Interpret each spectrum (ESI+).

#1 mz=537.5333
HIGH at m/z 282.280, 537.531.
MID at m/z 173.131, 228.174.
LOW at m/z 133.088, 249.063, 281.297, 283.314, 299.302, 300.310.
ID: Candidate ion formulas, none certain: C34H69N2O2+, score 0.15. Retention 9.2 min.

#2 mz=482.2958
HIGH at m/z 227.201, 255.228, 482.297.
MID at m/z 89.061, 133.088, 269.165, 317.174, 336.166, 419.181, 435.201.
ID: Fragments with one fitting formula: 89.061 C4H9O2+. Retention 6.6 min.

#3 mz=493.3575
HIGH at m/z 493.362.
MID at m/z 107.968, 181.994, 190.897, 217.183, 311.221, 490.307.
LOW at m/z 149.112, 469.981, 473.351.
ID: Mass differences fit HF to 473.351. Retention 9.5 min.

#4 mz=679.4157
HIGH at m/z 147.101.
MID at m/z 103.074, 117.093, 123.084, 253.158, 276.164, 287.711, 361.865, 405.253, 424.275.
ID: Unassigned. Retention 4.6 min.

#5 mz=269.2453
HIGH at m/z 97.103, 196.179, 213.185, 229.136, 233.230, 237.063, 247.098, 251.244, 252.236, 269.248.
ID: Mass differences fit C4H8 to 213.185. Retention 6.0 min.

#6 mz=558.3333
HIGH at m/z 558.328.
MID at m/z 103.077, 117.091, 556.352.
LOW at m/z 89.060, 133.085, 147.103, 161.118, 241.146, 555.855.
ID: Fragments with one fitting formula: 103.077 C5H11O2+, 89.060 C4H9O2+. Retention 4.5 min.

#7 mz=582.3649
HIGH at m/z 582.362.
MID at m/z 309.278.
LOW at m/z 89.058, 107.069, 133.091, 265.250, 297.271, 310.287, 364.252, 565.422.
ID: Fragments with one fitting formula: 107.069 C4H11O3+, 89.058 C4H9O2+. Retention 7.5 min.

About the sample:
Organism or sample type: Homo sapiens
Acquired on: maXis
Extract: ethanol-water 1:1
Material: facial skin swab
Clinical group: healthy
Method: C18 reverse phase, ESI positive, maXis
Title: Shiseido skin samples
Repository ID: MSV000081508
